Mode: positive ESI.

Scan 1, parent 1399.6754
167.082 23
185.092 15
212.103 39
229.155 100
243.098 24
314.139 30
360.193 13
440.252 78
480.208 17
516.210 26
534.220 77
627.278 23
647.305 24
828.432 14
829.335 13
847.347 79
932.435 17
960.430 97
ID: Fragments with one fitting formula: 167.082 C8H11N2O2+. RT 5.3 min.

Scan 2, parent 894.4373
132.081 19 C9H10N+
167.082 11 C8H11N2O2+
183.150 31 C10H19N2O+
201.139 43 C13H17N2+
212.104 25 C9H14N3O3+
226.120 15
229.134 19 C14H17N2O+
229.156 11 C14H22NaO+
230.114 100
255.114 52
257.129 52
349.225 15
411.205 27
524.255 11
593.348 26
621.343 27
637.337 29
850.449 11 C45H61N7NaO8+ loss of CO2
ID: Ion formula probably C46H61N7NaO10+. Another ion of the same compound would help confirm this. (p = 0.64). RT 5.3 min.

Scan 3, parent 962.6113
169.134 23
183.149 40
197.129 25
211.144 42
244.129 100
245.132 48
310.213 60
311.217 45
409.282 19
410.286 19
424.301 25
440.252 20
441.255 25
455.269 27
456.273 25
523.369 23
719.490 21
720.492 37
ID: Fragments with one fitting formula: 169.134 C9H17N2O+. RT 5.3 min.

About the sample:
Organism: Escherichia coli
Acquired on: Orbitrap ID-X
Extract: XAD resin
Medium: LB
Method: Orbitrap ID-X LC-MS/MS
Title: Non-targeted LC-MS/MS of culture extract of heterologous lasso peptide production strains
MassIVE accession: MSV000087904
